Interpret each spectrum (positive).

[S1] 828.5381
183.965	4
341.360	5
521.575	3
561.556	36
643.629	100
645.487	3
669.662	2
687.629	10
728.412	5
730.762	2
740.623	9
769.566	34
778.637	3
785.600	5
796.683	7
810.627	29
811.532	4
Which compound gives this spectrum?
The ion is C44H79NO11P+. This scan alone may not settle the call. Some main peaks are unassigned, so the spectrum may be mixed. Retention 2162 s.

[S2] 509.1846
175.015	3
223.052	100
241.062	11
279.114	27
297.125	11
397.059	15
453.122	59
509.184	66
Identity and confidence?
Likely metal adduct ion. Retention 2215 s.

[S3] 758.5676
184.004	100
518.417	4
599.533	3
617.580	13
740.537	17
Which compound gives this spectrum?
Best ion formula, uncertain: C42H81NO8P+. This scan alone may not settle the call. Retention 2265 s.

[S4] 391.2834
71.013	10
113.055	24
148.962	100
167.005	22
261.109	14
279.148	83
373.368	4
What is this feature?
Best ion formula, uncertain: C24H39O4+. This scan alone may not settle the call. Some main peaks are unassigned, so the spectrum may be mixed. Retention 2253 s.

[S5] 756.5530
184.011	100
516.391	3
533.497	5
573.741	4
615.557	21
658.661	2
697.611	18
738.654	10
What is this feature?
Best ion formula, uncertain: C42H79NO8P+. This scan alone may not settle the call. Some main peaks are unassigned, so the spectrum may be mixed. Retention 2218 s.

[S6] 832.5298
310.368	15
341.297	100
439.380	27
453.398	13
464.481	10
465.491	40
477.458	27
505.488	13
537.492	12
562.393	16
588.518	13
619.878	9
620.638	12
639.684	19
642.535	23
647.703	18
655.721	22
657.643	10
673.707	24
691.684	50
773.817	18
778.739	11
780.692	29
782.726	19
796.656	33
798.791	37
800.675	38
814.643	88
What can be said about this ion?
Best ion formula, uncertain: C43H79NO12P+. This scan alone may not settle the call. Some main peaks are unassigned, so the spectrum may be mixed. Retention 2242 s.

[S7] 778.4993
184.073	43	C5H15NO4P+
214.159	3	C15H20N+
231.161	4	C15H21NO+•
298.216	6	C20H28NO+
312.233	5	C21H30NO+
322.216	16	C22H28NO+
330.243	3	C21H32NO2+
340.227	26	C22H30NO2+
341.305	39	C21H41O3+
358.238	13	C22H32NO3+
378.182	7	C20H29NO4P+
395.315	8	C24H43O4+
396.193	15
420.193	15
438.204	19	C22H33NO6P+
449.361	3	C28H49O4+
456.212	4	C22H35NO7P+
476.220	3	C25H35NO6P+
494.230	15	C25H37NO7P+
512.241	37	C25H39NO8P+
637.481	11	C41H65O5+
664.391	4
667.379	4
680.522	8	C43H70NO5+
698.537	6	C43H72NO6+
750.503	7	C42H73NO8P+
760.492	24	C43H71NO8P+
778.501	100	C43H73NO9P+ (precursor)
Annotation?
Best ion formula, uncertain: C43H73NO9P+. Retention 2182 s.

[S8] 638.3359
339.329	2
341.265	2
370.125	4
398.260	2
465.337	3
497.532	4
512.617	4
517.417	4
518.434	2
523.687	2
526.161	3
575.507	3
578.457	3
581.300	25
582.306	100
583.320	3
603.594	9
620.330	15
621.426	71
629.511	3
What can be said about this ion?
Best ion formula, uncertain: C33H54NO7P2+. This ion alone may not settle the call. Retention 2201 s.

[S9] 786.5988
184.024	100	C7H6NO5+
184.821	2
504.670	3
518.413	3
520.513	3
601.639	31
627.656	7
645.648	43
663.776	3
688.676	3
726.644	2
743.869	3
768.670	24
769.769	3
Which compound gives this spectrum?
Best ion formula, uncertain: C44H85NO8P+. Retention 2251 s.

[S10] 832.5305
91.054	4
93.070	8	C7H9+
95.085	6	C7H11+
107.085	4
109.101	5	C8H13+
119.086	4
121.065	5	C8H9O+
124.076	6	C7H10NO+
135.117	5	C10H15+
137.060	8	C8H9O2+
142.026	5	C2H9NO4P+
155.010	5	C3H8O5P+
184.073	100	C5H15NO4P+
257.190	19	C18H25O+
267.268	5	C18H35O+
299.200	8	C20H27O2+
310.310	21	C20H40NO+
341.305	95	C21H41O3+
373.237	3
395.316	17	C24H43O4+
439.340	7	C26H47O5+
463.380	4
477.354	6	C29H49O5+
479.373	11	C29H51O5+
639.499	14	C41H67O5+
649.515	4	C36H74O7P+
657.509	7
745.477	4
Annotation?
[M+H]+ of C43H78NO12P; a weak lead is CCCCCCCCCCCCCCCCCC(=O)OCC(COP(=O)(O)OCCN)OC(=O)CCCC=CCC1C2CC(OO2)C1C=CC(CCCCC)OO or something close to it. Retention 2172 s.
Chance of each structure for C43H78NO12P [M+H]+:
  CCCCCCCCCCCCCCCCCC(=O)OCC(COP(=O)(O)OCCN)OC(=O)CCCC=CCC1C2CC(OO2)C1C=CC(CCCCC)OO (20%)
  CCC=CCC(O)C=CC1OC(O)CC(O)C1CC=CCCCC(=O)OC(COC(=O)CCCCCCCCCCCCCCCCC)COP(=O)(O)OCCN (6%)
  CCCCCCC=CCCCCCCCCCC(=O)OC(COC(=O)CCCC=CCC1C(O)CC(O)OC1C=CC(O)CCCCC)COP(=O)(O)OCCN (5%)
  not listed (69%)

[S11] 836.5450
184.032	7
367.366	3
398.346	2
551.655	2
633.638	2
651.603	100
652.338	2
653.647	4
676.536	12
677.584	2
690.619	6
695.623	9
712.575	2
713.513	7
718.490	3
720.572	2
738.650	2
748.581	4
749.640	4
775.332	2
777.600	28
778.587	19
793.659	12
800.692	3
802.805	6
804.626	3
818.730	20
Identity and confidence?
The ion is C46H79NO10P+. This scan alone may not settle the call. Retention 2149 s.

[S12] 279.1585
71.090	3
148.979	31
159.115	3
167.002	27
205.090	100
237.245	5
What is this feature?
The ion is C16H23O4+. This scan alone may not settle the call. Some main peaks are unassigned, so the spectrum may be mixed. Retention 2150 s.

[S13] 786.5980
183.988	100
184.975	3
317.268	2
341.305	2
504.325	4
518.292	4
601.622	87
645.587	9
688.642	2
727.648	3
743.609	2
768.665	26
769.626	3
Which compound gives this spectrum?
Best ion formula, uncertain: C44H85NO8P+. Retention 2156 s.

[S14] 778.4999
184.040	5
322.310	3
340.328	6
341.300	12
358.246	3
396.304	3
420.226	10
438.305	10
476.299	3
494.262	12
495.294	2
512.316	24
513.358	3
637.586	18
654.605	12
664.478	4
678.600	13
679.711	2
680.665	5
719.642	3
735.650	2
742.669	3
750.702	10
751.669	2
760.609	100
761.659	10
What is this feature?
Best ion formula, uncertain: C43H73NO9P+. This scan alone may not settle the call. Some main peaks are unassigned, so the spectrum may be mixed. Retention 2272 s.

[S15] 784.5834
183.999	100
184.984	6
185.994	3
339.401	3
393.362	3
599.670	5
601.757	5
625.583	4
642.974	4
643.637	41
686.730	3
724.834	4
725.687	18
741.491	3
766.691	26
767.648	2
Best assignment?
Best ion formula, uncertain: C44H83NO8P+. Retention 2258 s.

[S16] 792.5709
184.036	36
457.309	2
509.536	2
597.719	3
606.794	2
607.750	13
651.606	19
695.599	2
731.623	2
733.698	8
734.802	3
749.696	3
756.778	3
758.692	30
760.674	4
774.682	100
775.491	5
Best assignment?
Best ion formula, uncertain: C42H83NO10P+. Some main peaks are unassigned, so the spectrum may be mixed. Retention 2276 s.

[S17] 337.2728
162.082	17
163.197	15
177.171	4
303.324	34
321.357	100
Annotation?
Best ion formula, uncertain: C21H37O3+. Some main peaks are unassigned, so the spectrum may be mixed. Retention 2240 s.

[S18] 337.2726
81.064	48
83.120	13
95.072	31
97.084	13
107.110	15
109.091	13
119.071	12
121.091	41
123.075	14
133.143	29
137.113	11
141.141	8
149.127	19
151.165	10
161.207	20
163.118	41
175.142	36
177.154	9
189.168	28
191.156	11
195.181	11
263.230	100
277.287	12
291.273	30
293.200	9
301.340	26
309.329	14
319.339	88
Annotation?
Best ion formula, uncertain: C21H37O3+. Some main peaks are unassigned, so the spectrum may be mixed. Retention 2174 s.

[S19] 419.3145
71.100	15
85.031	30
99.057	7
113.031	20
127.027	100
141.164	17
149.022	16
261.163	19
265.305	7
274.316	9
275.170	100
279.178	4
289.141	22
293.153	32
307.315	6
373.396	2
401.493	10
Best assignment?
Best ion formula, uncertain: C26H43O4+. Some main peaks are unassigned, so the spectrum may be mixed. Retention 2280 s.

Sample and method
Species: Papio anubis
Mass spectrometer: LTQ Orbitrap Velos (Thermo Scientific)
Material: fetal cardiac tissue
Study: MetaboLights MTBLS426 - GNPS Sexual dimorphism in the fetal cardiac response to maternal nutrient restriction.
Tags: Papio anubis
MassIVE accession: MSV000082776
